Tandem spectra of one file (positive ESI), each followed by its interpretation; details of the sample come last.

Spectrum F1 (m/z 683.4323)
333.1657 ... 2 [C17H26NaO5+] / 377.1926 ... 2 [C19H30NaO6+] / 465.2457 ... 1 [C23H38NaO8+] / 509.2719 ... 2 [C25H42NaO9+] / 557.2921 ... 6 [C26H46NaO11+] / 567.3127 ... 2 [C28H48NaO10+] / 597.3235 ... 7 [C29H50NaO11+] / 681.4134 ... 3 / 683.4332 ... 100 [C35H64NaO11+ (precursor)]
Annotation: Best ion formula, uncertain: C35H64NaO11+. This ion alone may not settle the call. Confidence 0.59. Eluted at 9.0 min.

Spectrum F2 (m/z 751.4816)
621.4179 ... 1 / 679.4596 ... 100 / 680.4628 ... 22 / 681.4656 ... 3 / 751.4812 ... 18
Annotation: Best ion formula, uncertain: C36H72NaO14+. This ion alone may not settle the call. Confidence 0.76. Eluted at 8.6 min.

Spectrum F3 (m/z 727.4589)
271.1512 ... 1 / 287.1464 ... 1 [C12H24NaO6+] / 331.1726 ... 1 / 375.1982 ... 1 [C16H32NaO8+] / 391.1935 ... 1 / 435.2195 ... 1 / 463.2509 ... 3 / 479.2458 ... 1 / 507.2772 ... 1 / 601.3184 ... 2 [C28H50NaO12+] / 641.3500 ... 17 [C31H54NaO12+] / 642.3535 ... 2 / 655.3652 ... 1 [C32H56NaO12+] / 727.4592 ... 100 [C37H68NaO12+ (precursor)]
Annotation: [M+Na]+ of C37H68O12; a weak lead is CCCCCCCCCc1ccc(OCCOCCOCCOCCOCCOCCOCCOCCOCCOCCOCCO)cc1 or something close to it. This ion alone may not settle the call. Confidence 0.51. Eluted at 9.2 min.

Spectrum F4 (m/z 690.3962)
218.1171 ... 8 [C13H16NO2+] / 219.1204 ... 1 / 246.1120 ... 6 [C14H16NO3+] / 332.2064 ... 2 / 359.1958 ... 100 [C20H27N2O4+] / 360.1989 ... 28 / 361.2014 ... 3 / 445.2902 ... 15 [C22H41N2O7+] / 446.2935 ... 5 / 458.2648 ... 2 / 673.3918 ... 1
Annotation: Likely formula C36H55N3O10 ([M+H]+, ion C36H56N3O10+). This ion alone may not settle the call. Confidence 0.75. Eluted at 8.9 min.

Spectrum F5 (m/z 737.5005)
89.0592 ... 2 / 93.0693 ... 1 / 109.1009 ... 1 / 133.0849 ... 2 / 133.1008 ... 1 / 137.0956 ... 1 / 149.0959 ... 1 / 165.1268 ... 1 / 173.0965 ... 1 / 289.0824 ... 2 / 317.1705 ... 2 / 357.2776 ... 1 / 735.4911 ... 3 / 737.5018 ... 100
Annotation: Low-mass fragments fit 149.0959 C10H13O+, 109.1009 C8H13+, 93.0693 C7H9+, 89.0592 C4H9O2+. Often a marker: 89.0592 (polyethylene glycol unit); isomers are possible. Eluted at 8.5 min.

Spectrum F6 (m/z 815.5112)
375.1984 ... 1 [C16H32NaO8+] / 463.2509 ... 1 / 479.2459 ... 1 / 523.2709 ... 1 [C22H44NaO12+] / 551.3035 ... 3 / 567.2980 ... 1 / 595.3284 ... 1 / 689.3713 ... 2 [C32H58NaO14+] / 729.4023 ... 17 [C35H62NaO14+] / 730.4055 ... 2 / 743.4175 ... 1 [C36H64NaO14+] / 798.5873 ... 1 / 799.5925 ... 1 / 815.5115 ... 100 [C41H76NaO14+ (precursor)]
Annotation: [M+Na]+ of C41H76O14; a weak lead is CCCCCCCCCc1ccc(OCCOCCOCCOCCOCCOCCOCCOCCOCCOCCOCCOCCOCCO)cc1 or something close to it. This ion alone may not settle the call. Confidence 0.51. Eluted at 9.2 min.

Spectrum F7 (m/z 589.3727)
175.1110 ... 1 / 199.1476 ... 2 / 203.1061 ... 4 / 209.1166 ... 7 [C12H17O3+] / 221.1167 ... 5 [C13H17O3+] / 231.1737 ... 2 / 249.1843 ... 7 [C16H25O2+] / 250.1879 ... 1 / 259.1687 ... 5 [C17H23O2+] / 277.1792 ... 60 [C17H25O3+] / 278.1825 ... 11 / 295.1897 ... 100 [C17H27O4+] / 296.1930 ... 19 / 297.1948 ... 1
Annotation: Best ion formula, uncertain: C34H53O8+. Confidence 0.84. Eluted at 8.5 min.

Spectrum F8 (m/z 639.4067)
199.0938 ... 1 [C8H16NaO4+] / 227.2005 ... 2 [C14H27O2+] / 243.1202 ... 1 [C10H20NaO5+] / 271.1514 ... 2 [C12H24NaO5+] / 287.1463 ... 3 [C12H24NaO6+] / 315.1780 ... 1 [C14H28NaO6+] / 347.1676 ... 1 [C14H28NaO8+] / 375.1985 ... 5 [C16H32NaO8+] / 391.1934 ... 2 [C16H32NaO9+] / 513.2665 ... 3 [C24H42NaO10+] / 553.2979 ... 2 [C27H46NaO10+] / 554.3115 ... 1 / 586.2962 ... 1 / 639.4074 ... 100 [C33H60NaO10+ (precursor)]
Annotation: Likely formula C33H60O10 ([M+Na]+, ion C33H60NaO10+). A better scan would help confirm this. Confidence 0.88. Eluted at 9.2 min.
Structure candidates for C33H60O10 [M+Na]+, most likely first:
COCCOCCOCCOCCOCCOCCOCCOCCOCCOc1ccc(C(C)(C)CC(C)(C)C)cc1 (in silico), p=10%
CC(C)(C)CC(C)(C)c1ccc(OCCOCCOCCOCCOCCOCCCOCCOCCOCCO)cc1 (in silico), p=4%
none of these, p=86%

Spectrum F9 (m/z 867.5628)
87.0427 ... 1 / 89.0582 ... 1 / 133.0859 ... 1 / 177.1103 ... 1 / 401.2292 ... 7 / 402.2309 ... 1 / 433.2540 ... 3 [C32H33O+] / 492.2923 ... 26 / 493.2986 ... 1 / 795.5477 ... 2 [C41H79O14+] / 796.5459 ... 1 / 867.5645 ... 100 [C44H83O16+ (precursor)]
Annotation: Best ion formula, uncertain: C44H83O16+. This ion alone may not settle the call. Confidence 0.58. Eluted at 9.0 min.

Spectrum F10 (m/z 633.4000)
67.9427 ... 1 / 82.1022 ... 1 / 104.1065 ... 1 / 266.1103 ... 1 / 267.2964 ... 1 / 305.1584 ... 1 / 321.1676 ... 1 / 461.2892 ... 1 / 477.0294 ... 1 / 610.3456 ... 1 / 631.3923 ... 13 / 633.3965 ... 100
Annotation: Best ion formula, uncertain: C34H58NaO9+. This ion alone may not settle the call. Eluted at 8.9 min.

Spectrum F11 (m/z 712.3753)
286.1047 ... 6 [C14H17NNaO4+] / 350.2043 ... 2 / 381.1779 ... 3 / 399.1886 ... 8 [C20H28N2NaO5+] / 400.1912 ... 1 / 492.3043 ... 3 / 498.2570 ... 35 / 499.2601 ... 7 / 564.3250 ... 6 / 565.3284 ... 1 / 640.3560 ... 100 / 641.3591 ... 34 / 642.3614 ... 5 / 712.3766 ... 2 [C36H55N3NaO10+ (precursor)]
Annotation: Likely formula C36H55N3O10 ([M+Na]+, ion C36H55N3NaO10+). A better scan would help confirm this. Confidence 0.76. Eluted at 8.9 min.

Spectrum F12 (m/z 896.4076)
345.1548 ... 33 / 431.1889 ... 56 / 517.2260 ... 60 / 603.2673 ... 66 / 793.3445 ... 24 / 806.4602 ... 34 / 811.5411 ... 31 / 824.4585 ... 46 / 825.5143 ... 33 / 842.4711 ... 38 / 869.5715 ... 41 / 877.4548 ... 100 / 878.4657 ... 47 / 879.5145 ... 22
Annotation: Composition C40H66NO21+; not identified further. A better scan would help confirm this. Some main peaks are unassigned, so the spectrum may be mixed. Eluted at 8.6 min.

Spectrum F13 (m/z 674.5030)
57.0342 ... 9 [C3H5O+] / 59.0467 ... 11 / 59.0497 ... 47 [C3H7O+] / 99.0810 ... 12 [C6H11O+] / 101.0963 ... 5 [C6H13O+] / 104.1073 ... 12 / 115.0749 ... 35 [C6H11O2+] / 117.0908 ... 100 [C6H13O2+] / 133.0865 ... 5 / 135.1019 ... 4 [C6H15O3+] / 157.1231 ... 7 / 175.1327 ... 40 [C9H19O3+] / 233.1746 ... 28 [C12H25O4+] / 672.4026 ... 11
Annotation: [M+NH4]+ of C33H68O12; best candidate, uncertain: PPG (11), CC(O)COC(C)COC(C)COC(C)COC(C)COC(C)COC(C)COC(C)COC(C)COC(C)COC(C)CO. Confidence 0.68. Eluted at 8.4 min.
Structure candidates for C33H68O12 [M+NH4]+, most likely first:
PPG (11), CC(O)COC(C)COC(C)COC(C)COC(C)COC(C)COC(C)COC(C)COC(C)COC(C)COC(C)CO, p=68%
none of these, p=32%

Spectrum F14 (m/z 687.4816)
209.1168 ... 5 [C12H17O3+] / 221.1170 ... 7 [C13H17O3+] / 277.1796 ... 51 [C17H25O3+] / 278.1828 ... 9 / 295.1901 ... 100 [C17H27O4+] / 296.1935 ... 18 / 339.2678 ... 7 [C24H35O+] / 357.2785 ... 40 [C24H37O2+] / 358.2818 ... 9 / 448.3419 ... 4 / 466.3531 ... 4 / 669.3872 ... 3 / 671.4150 ... 8 / 685.3971 ... 4
Annotation: Best ion formula, uncertain: C41H67O8+. Confidence 0.60. Eluted at 8.5 min.

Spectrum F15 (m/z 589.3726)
199.1478 ... 2 / 203.1065 ... 3 / 209.1168 ... 4 [C12H17O3+] / 221.1168 ... 4 / 249.1847 ... 2 / 259.1689 ... 2 / 277.1794 ... 40 [C17H25O3+] / 278.1828 ... 7 / 295.1899 ... 100 [C17H27O4+] / 296.1932 ... 17 / 297.1950 ... 1
Annotation: Best ion formula, uncertain: C34H53O8+. Confidence 0.84. Eluted at 8.6 min.

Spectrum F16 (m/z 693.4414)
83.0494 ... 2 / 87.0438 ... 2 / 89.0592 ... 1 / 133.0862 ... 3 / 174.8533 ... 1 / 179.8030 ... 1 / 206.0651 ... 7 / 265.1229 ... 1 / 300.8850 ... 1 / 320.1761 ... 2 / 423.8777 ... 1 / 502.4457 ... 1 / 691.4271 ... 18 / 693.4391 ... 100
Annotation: Best ion formula, uncertain: C33H66NaO13+. This ion alone may not settle the call. Eluted at 8.3 min.

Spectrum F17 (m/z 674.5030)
233.1762 ... 10 [C15H23NO+•] / 349.2587 ... 9 [C18H37O6+] / 407.3005 ... 8 / 595.3787 ... 11 / 613.3659 ... 10 / 638.3841 ... 9 / 654.3922 ... 12 / 655.3314 ... 18 / 655.3849 ... 18 / 656.4081 ... 29 / 657.3315 ... 9 / 657.3767 ... 9 / 657.4786 ... 100 [C33H69O12+] / 672.3930 ... 8
Annotation: [M+NH4]+ of C33H68O12; best candidate, uncertain: PPG (11), CC(O)COC(C)COC(C)COC(C)COC(C)COC(C)COC(C)COC(C)COC(C)COC(C)COC(C)CO. A better scan would help confirm this. Confidence 0.66. Eluted at 8.4 min.
Structure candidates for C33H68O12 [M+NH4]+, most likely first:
PPG (11), CC(O)COC(C)COC(C)COC(C)COC(C)COC(C)COC(C)COC(C)COC(C)COC(C)COC(C)CO, p=66%
none of these, p=34%

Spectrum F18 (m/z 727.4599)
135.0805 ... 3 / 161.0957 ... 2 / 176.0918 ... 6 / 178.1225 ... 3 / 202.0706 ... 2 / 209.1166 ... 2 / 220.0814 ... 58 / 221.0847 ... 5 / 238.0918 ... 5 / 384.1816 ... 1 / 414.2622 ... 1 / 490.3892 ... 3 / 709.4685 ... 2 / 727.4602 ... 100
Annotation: Best ion formula, uncertain: C37H68NaO12+. This ion alone may not settle the call. Eluted at 9.0 min.

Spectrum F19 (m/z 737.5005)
505.3346 ... 1 [C24H50NaO9+] / 621.4234 ... 1 / 679.4591 ... 2 / 735.4871 ... 1 / 737.5010 ... 100 [C36H74NaO13+ (precursor)]
Annotation: Likely PPG (12), CC(O)COC(C)COC(C)COC(C)COC(C)COC(C)COC(C)COC(C)COC(C)COC(C)COC(C)COC(C)CO (C36H74O13, [M+Na]+). Likely class: Organooxygen compounds. This ion alone may not settle the call. Confidence 0.88. Eluted at 8.5 min.

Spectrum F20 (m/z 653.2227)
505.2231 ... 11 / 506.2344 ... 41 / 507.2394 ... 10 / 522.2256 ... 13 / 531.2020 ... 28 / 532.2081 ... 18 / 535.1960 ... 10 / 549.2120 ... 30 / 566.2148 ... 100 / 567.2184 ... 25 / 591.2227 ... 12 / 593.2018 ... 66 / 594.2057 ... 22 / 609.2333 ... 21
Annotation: Losses from the precursor: CO2 to 609.2333, C2H4O2 to 593.2018. Eluted at 8.4 min.

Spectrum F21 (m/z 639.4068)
333.1667 ... 2 [C17H26NaO5+] / 377.1928 ... 2 [C19H30NaO6+] / 421.2197 ... 2 [C21H34NaO7+] / 465.2454 ... 4 [C23H38NaO8+] / 479.2619 ... 2 [C24H40NaO8+] / 509.2705 ... 1 [C25H42NaO9+] / 513.2664 ... 7 [C24H42NaO10+] / 523.2869 ... 3 [C26H44NaO9+] / 537.3032 ... 2 [C27H46NaO9+] / 553.2972 ... 8 [C27H46NaO10+] / 595.3254 ... 1 / 621.3921 ... 1 / 637.3918 ... 3 / 639.4075 ... 100 [C33H60NaO10+ (precursor)]
Annotation: Best ion formula, uncertain: C33H60NaO10+. Confidence 0.59. Eluted at 9.0 min.
Structure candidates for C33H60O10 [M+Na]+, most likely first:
Nonoxynol-9, CCCCCCCCCc1ccc(OCCOCCOCCOCCOCCOCCOCCOCCOCCO)cc1, p=10%
none of these, p=90%

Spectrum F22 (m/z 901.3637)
367.1355 ... 63 [C16H24NaO8+] / 453.1723 ... 81 [C20H30NaO10+] / 471.1828 ... 42 [C20H32NaO11+] / 539.2089 ... 100 / 557.2194 ... 63 / 625.2452 ... 94 / 643.2558 ... 63 / 711.2819 ... 93 / 712.2850 ... 34 / 729.2923 ... 58 / 797.3186 ... 86 / 798.3218 ... 38 / 815.3289 ... 74 / 816.3323 ... 31
Annotation: Likely CC(O)CC(=O)OC(C)CC(=O)OC(C)CC(=O)OC(C)CC(=O)OC(C)CC(=O)OC(C)CC(=O)OC(C)CC(=O)OC(C)CC(=O)OC(C)CC(=O)OC(C)CC(=O)O (C40H62O21, [M+Na]+). Confidence 0.75. Eluted at 8.5 min.
Structure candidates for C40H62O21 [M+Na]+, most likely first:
CC(O)CC(=O)OC(C)CC(=O)OC(C)CC(=O)OC(C)CC(=O)OC(C)CC(=O)OC(C)CC(=O)OC(C)CC(=O)OC(C)CC(=O)OC(C)CC(=O)OC(C)CC(=O)O, p=75%
none of these, p=25%

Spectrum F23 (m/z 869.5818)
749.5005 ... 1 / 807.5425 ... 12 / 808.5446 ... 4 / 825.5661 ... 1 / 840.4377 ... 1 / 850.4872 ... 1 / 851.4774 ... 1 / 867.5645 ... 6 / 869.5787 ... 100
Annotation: Likely formula C42H86O16 ([M+Na]+, ion C42H86NaO16+). This ion alone may not settle the call. Confidence 0.71. Eluted at 8.5 min.

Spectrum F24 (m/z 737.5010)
505.3334 ... 1 [C24H50NaO9+] / 563.3748 ... 1 [C27H56NaO10+] / 621.4185 ... 1 [C30H62NaO11+] / 679.4589 ... 2 / 737.5007 ... 100 [C36H74NaO13+ (precursor)]
Annotation: Likely PPG (12), CC(O)COC(C)COC(C)COC(C)COC(C)COC(C)COC(C)COC(C)COC(C)COC(C)COC(C)COC(C)CO (C36H74O13, [M+Na]+). This ion alone may not settle the call. Confidence 0.89. Eluted at 8.6 min.

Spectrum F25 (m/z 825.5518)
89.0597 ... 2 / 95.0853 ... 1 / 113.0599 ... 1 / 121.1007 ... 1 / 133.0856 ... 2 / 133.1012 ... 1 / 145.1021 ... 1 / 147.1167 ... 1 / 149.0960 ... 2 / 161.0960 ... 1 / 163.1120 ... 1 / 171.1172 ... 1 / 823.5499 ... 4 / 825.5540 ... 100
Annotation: Low-mass fragments fit 171.1172 C13H15+, 163.1120 C11H15O+, 149.0960 C10H13O+, 147.1167 C11H15+, 121.1007 C9H13+, 113.0599 C6H9O2+, 95.0853 C7H11+, 89.0597 C4H9O2+. Often a marker: 89.0597 (polyethylene glycol unit); isomers are possible. Eluted at 8.7 min.

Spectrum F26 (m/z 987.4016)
367.1356 ... 45 [C16H24NaO8+] / 453.1724 ... 76 / 539.2093 ... 96 / 557.2198 ... 48 / 625.2455 ... 100 / 643.2563 ... 61 / 711.2822 ... 97 / 729.2928 ... 62 / 797.3186 ... 94 / 798.3224 ... 39 / 815.3295 ... 62 / 883.3552 ... 85 / 884.3590 ... 43 [C40H61NaO20+•] / 901.3659 ... 77
Annotation: Likely formula C44H68O23 ([M+Na]+, ion C44H68NaO23+). Confidence 0.84. Eluted at 8.8 min.
Structure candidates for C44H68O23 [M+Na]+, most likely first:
CC(O)CC(=O)OC(C)CC(=O)OC(C)CC(=O)OC(C)CC(=O)OC(C)CC(=O)OC(C)CC(=O)OC(C)CC(=O)OC(C)CC(=O)OC(C)CC(=O)OC(C)CC(=O)OC(C)CC(=O)O (in silico), p=15%
none of these, p=85%

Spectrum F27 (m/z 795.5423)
679.4572 ... 1 [C33H68NaO12+] / 719.4901 ... 1 / 737.5007 ... 1 / 793.5277 ... 1 / 795.5425 ... 100 [C39H80NaO14+ (precursor)]
Annotation: [M+Na]+ of C39H80O14; best candidate, uncertain: CC(O)COC(C)COC(C)COC(C)COC(C)COC(C)COC(C)COC(C)COC(C)COC(C)COC(C)COC(C)COC(C)CO. This ion alone may not settle the call. Confidence 0.66. Eluted at 8.9 min.

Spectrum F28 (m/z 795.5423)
87.0438 ... 1 [C4H7O2+] / 89.0595 ... 1 [C4H9O2+] / 133.0856 ... 1 / 414.2611 ... 1 [C22H38O7+•] / 795.5429 ... 100 [C39H80NaO14+ (precursor)]
Annotation: [M+Na]+ of C39H80O14; best candidate, uncertain: CC(O)COC(C)COC(C)COC(C)COC(C)COC(C)COC(C)COC(C)COC(C)COC(C)COC(C)COC(C)COC(C)CO. This ion alone may not settle the call. Confidence 0.63. Eluted at 8.9 min.

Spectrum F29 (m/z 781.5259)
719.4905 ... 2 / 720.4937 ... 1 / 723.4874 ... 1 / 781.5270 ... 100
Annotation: Likely formula C38H78O14 ([M+Na]+, ion C38H78NaO14+). This ion alone may not settle the call. Confidence 0.70. Eluted at 8.6 min.

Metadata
Source: Ostreopsis
MS platform: LTQ Orbitrap Elite
Material: culture supernatant
Extract: PPL solid phase extraction at pH 8
Method: HCD 25 fragmentation
Study: Non-targted LC-MS/MS of Ostreopsis exometabolome from culture PPL extracts and PLTX standard
